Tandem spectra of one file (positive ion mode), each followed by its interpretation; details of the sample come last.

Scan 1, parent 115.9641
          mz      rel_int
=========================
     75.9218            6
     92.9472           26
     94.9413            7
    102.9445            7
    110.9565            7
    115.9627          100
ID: Reads as inorganic or metal-containing ion. Estimated probability 0.80. Observed at 8.9 min.

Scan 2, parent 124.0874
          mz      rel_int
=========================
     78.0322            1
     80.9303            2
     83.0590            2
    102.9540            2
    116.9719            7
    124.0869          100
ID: The ion is C6H10N3+. This scan alone may not settle the call. Observed at 8.8 min.

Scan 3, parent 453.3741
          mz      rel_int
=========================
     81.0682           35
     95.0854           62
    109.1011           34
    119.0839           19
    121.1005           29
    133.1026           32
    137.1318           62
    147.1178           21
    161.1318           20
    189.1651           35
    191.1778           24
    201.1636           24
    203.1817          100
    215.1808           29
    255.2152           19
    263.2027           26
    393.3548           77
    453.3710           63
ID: The ion is C31H49O2+. This scan alone may not settle the call. Observed at 8.8 min.

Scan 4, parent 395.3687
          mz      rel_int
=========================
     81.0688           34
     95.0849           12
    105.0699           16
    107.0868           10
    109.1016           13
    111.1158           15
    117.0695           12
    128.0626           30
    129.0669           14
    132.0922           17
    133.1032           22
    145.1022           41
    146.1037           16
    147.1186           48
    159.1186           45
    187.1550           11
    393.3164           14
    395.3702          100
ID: Low-mass fragments fit 117.0695 C9H9+, 109.1016 C8H13+, 105.0699 C8H9+, 95.0849 C7H11+. No confident formula. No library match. Observed at 8.9 min.

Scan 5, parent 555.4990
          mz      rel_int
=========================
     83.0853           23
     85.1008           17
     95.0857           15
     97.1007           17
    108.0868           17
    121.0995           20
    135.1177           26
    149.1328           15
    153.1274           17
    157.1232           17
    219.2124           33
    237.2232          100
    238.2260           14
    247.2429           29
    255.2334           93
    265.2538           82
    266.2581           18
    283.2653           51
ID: The ion is C34H67O5+. Estimated probability 0.99. Observed at 8.9 min.
Peaks: m/z 83.0853 C6H11+; m/z 85.1008 C6H13+; m/z 95.0857 C7H11+; m/z 97.1007 C7H13+; m/z 135.1177 C10H15+; m/z 149.1328 C11H17+; m/z 153.1274 C10H17O+; m/z 157.1232 C9H17O2+; m/z 247.2429 C18H31+; m/z 255.2334 C16H31O2+; m/z 265.2538 C18H33O+

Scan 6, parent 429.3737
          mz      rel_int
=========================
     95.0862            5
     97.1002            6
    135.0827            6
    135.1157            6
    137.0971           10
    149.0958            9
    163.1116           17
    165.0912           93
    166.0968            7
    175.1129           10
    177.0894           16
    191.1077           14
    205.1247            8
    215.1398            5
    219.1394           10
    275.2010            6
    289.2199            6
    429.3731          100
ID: The ion is C29H49O2+. This scan alone may not settle the call. Estimated probability 0.96. Observed at 8.9 min.
Peaks: m/z 95.0862 C7H11+; m/z 137.0971 C9H13O+; m/z 149.0958 C10H13O+; m/z 163.1116 C11H15O+; m/z 165.0912 C10H13O2+; m/z 175.1129 C12H15O+; m/z 191.1077 C12H15O2+; m/z 275.2010 C18H27O2+ loss of C11H22; m/z 429.3731 C29H49O2+ precursor

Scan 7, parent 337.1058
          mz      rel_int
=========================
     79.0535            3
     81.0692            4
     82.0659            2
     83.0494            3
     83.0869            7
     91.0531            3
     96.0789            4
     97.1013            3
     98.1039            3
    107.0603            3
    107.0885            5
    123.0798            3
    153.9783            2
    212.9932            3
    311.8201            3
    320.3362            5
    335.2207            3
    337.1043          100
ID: Best ion formula, uncertain: C18H18NaO5+. Observed at 9.0 min.

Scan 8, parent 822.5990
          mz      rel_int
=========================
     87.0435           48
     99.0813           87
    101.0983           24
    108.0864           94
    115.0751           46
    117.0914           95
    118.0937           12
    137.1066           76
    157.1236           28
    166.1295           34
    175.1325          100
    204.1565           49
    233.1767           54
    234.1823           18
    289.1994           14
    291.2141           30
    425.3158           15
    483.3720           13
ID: Low-mass fragments fit 117.0914 C6H13O2+, 99.0813 C6H11O+, 87.0435 C4H7O2+. No confident formula. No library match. Observed at 8.9 min.

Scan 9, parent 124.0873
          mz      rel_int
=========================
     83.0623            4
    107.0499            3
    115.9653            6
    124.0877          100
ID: Best ion formula, uncertain: C6H10N3+. Observed at 8.8 min.

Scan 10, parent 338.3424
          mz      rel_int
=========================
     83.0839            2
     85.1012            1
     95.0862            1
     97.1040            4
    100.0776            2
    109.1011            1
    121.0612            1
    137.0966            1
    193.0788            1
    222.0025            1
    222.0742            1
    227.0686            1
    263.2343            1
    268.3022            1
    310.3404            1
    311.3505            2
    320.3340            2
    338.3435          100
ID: Low-mass fragments fit 137.0966 C9H13O+, 109.1011 C8H13+, 95.0862 C7H11+, 85.1012 C6H13+. No confident formula. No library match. Observed at 9.0 min.

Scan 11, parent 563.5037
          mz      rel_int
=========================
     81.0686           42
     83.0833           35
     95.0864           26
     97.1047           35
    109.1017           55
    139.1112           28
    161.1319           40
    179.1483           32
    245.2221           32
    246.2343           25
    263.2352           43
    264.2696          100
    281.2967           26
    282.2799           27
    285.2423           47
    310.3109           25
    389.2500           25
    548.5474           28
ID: Best ion formula, uncertain: C36H67O4+. This scan alone may not settle the call. Observed at 8.9 min.

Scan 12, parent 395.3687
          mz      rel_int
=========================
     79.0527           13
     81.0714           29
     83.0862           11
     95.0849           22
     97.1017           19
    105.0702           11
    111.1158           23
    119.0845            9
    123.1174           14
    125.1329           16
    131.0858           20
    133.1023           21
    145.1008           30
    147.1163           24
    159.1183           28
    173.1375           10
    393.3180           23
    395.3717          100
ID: Low-mass fragments fit 147.1163 C11H15+, 145.1008 C11H13+, 131.0858 C10H11+, 125.1329 C9H17+, 123.1174 C9H15+, 105.0702 C8H9+, 97.1017 C7H13+, 83.0862 C6H11+. No confident formula. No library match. Observed at 8.9 min.

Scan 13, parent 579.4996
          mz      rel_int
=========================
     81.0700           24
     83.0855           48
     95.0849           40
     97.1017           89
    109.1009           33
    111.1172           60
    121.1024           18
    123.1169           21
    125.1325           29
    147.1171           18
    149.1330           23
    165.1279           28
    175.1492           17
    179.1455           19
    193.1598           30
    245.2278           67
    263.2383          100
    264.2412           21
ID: Best ion formula, uncertain: C36H67O5+. Estimated probability 0.52. Observed at 8.8 min.
Peaks: m/z 81.0700 C6H9+; m/z 83.0855 C6H11+; m/z 95.0849 C7H11+; m/z 97.1017 C7H13+; m/z 109.1009 C8H13+; m/z 111.1172 C8H15+; m/z 123.1169 C9H15+; m/z 125.1325 C9H17+; m/z 147.1171 C11H15+; m/z 149.1330 C11H17+; m/z 165.1279 C11H17O+; m/z 175.1492 C13H19+; m/z 193.1598 C13H21O+; m/z 245.2278 C18H29+; m/z 263.2383 C18H31O+
Ranked candidates for C36H66O5 [M+H]+: CCCCCCC(O)CC=CCCCCCCCC(=O)OC(CC=CCCCCCCCC(=O)O)CCCCCC 16%; CCCCCCC(O)CC=CCCCCCCCC(=O)OC(=O)CCCCCCCC=CCC(O)CCCCCC 7%; CCCCCCC(CC=CCCCCCCCC(=O)O)OC(CC=CCCCCCCCC(=O)O)CCCCCC 5%; 10-[(Z)-10-hydroxyoctadec-12-enoyl]oxyoctadec-12-enoic acid, CCCCCC=CCC(O)CCCCCCCCC(=O)OC(CC=CCCCCC)CCCCCCCCC(=O)O 3%; something else 69%

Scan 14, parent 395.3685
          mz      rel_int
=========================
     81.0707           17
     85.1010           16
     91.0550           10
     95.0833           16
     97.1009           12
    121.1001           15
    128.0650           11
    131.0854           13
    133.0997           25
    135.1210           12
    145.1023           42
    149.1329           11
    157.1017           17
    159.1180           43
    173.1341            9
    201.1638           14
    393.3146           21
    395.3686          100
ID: Best ion formula, uncertain: C29H47+. Observed at 8.9 min.

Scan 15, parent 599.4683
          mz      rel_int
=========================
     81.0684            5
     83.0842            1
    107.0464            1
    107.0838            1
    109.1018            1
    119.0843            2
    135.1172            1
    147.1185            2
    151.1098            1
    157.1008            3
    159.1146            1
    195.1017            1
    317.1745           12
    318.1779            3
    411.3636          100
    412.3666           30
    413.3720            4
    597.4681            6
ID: C38H63O5+; most likely C38H62O5 as [M+H]+. No structure assigned. This scan alone may not settle the call. Estimated probability 0.74. Observed at 9.0 min.
Peaks: m/z 317.1745 C19H25O4+; m/z 411.3636 C29H47O+ loss of C9H16O4
Ranked candidates for C38H62O5 [M+H]+: CCC(CCC(C)C1CCC2C3C(=O)C=C4CC(OC(=O)CCCCCCCC(=O)O)CCC4(C)C3CCC12C)C(C)C (in silico) 10%; CCCCCCCCCCCCC=CC12C(=O)OC3(C)OC4(C)OC(=O)C(=CC1CCCCCCCCCCCC)C4C32 5%; something else 85%

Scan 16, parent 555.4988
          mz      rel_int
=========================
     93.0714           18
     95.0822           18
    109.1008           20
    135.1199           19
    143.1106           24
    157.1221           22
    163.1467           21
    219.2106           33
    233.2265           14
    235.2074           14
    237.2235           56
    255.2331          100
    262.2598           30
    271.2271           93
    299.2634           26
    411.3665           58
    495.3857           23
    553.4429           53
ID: Best ion formula, uncertain: C34H67O5+. Observed at 9.0 min.

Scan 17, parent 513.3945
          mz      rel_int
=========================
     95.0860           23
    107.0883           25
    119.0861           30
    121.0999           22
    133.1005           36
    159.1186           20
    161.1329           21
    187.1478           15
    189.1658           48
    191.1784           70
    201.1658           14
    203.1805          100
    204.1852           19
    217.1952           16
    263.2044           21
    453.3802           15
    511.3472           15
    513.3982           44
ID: Low-mass fragments fit 161.1329 C12H17+, 119.0861 C9H11+, 95.0860 C7H11+. No confident formula. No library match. Observed at 8.8 min.

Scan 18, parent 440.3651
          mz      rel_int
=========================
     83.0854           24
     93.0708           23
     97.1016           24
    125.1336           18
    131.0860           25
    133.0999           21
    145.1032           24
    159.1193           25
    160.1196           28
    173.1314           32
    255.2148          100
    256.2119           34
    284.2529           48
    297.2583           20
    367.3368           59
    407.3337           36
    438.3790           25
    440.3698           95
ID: Low-mass fragments fit 131.0860 C10H11+, 97.1016 C7H13+, 83.0854 C6H11+. No confident formula. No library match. Observed at 8.9 min.

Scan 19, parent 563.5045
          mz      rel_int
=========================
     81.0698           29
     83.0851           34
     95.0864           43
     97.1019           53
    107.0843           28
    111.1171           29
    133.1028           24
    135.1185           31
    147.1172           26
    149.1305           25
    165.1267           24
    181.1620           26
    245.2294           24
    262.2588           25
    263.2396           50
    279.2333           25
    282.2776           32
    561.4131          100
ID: Best ion formula, uncertain: C36H67O4+. Observed at 8.9 min.

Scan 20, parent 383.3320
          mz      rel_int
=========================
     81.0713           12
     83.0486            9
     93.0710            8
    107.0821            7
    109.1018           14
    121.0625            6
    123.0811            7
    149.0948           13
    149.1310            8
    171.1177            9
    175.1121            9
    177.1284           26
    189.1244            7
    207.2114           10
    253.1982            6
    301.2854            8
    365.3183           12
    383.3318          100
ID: The ion is C27H43O+. Observed at 9.1 min.

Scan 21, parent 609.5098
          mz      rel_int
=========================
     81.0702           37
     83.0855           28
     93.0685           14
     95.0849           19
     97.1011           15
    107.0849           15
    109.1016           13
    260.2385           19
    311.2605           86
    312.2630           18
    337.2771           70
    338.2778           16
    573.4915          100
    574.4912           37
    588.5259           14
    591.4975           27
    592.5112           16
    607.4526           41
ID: Neutral losses: H2O to 591.4975. Low-mass fragments fit 109.1016 C8H13+, 97.1011 C7H13+, 83.0855 C6H11+, 81.0702 C6H9+. No confident formula. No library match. Observed at 9.0 min.

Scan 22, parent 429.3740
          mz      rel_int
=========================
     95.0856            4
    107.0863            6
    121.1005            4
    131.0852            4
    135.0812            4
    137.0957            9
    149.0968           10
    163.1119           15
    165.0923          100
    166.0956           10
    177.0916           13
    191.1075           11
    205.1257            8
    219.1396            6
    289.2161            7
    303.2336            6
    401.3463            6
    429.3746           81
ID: The ion is C29H49O2+. Observed at 9.0 min.

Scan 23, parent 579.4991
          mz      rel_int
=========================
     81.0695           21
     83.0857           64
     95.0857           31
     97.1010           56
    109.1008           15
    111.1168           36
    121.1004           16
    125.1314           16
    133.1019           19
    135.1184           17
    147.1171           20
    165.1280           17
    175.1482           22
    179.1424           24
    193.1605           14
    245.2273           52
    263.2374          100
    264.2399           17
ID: Best ion formula, uncertain: C36H67O5+. Estimated probability 0.52. Observed at 8.8 min.
Peaks: m/z 81.0695 C6H9+; m/z 83.0857 C6H11+; m/z 95.0857 C7H11+; m/z 97.1010 C7H13+; m/z 109.1008 C8H13+; m/z 111.1168 C8H15+; m/z 121.1004 C9H13+; m/z 133.1019 C10H13+; m/z 147.1171 C11H15+; m/z 165.1280 C11H17O+; m/z 175.1482 C13H19+; m/z 179.1424 C12H19O+; m/z 245.2273 C18H29+; m/z 263.2374 C18H31O+
Ranked candidates for C36H66O5 [M+H]+: CCCCCCC(O)CC=CCCCCCCCC(=O)OC(CC=CCCCCCCCC(=O)O)CCCCCC 16%; CCCCCCC(O)CC=CCCCCCCCC(=O)OC(=O)CCCCCCCC=CCC(O)CCCCCC 7%; CCCCCCC(CC=CCCCCCCCC(=O)O)OC(CC=CCCCCCCCC(=O)O)CCCCCC 5%; 10-[(Z)-10-hydroxyoctadec-12-enoyl]oxyoctadec-12-enoic acid, CCCCCC=CCC(O)CCCCCCCCC(=O)OC(CC=CCCCCC)CCCCCCCCC(=O)O 3%; something else 69%

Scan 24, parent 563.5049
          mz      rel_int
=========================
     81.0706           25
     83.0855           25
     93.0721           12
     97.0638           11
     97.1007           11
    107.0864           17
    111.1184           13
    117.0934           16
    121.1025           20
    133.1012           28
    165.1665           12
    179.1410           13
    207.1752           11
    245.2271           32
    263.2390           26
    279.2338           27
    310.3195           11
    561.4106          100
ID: Best ion formula, uncertain: C36H67O4+. Observed at 8.9 min.

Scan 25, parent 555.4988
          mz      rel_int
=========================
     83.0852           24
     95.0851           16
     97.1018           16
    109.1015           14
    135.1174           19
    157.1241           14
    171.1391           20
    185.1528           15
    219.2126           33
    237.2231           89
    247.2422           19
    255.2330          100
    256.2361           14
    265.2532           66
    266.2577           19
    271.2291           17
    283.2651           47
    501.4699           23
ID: Best ion formula, uncertain: C34H67O5+. This scan alone may not settle the call. Estimated probability 0.83. Observed at 9.0 min.
Peaks: m/z 83.0852 C6H11+; m/z 95.0851 C7H11+; m/z 97.1018 C7H13+; m/z 109.1015 C8H13+; m/z 135.1174 C10H15+; m/z 171.1391 C10H19O2+; m/z 247.2422 C18H31+; m/z 255.2330 C16H31O2+; m/z 265.2532 C18H33O+

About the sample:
Organism or sample type: Homo sapiens
Mass spectrometer: maXis
Clinical group: rotavirus vaccine non-responder
Extract: 90% ethanol
Treatment: antibiotic use: <1 month
Material: stool
Cesarean delivery: No
Title: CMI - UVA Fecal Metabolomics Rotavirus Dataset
Tags: CMI, GNPS, Fecal, Metabolomics
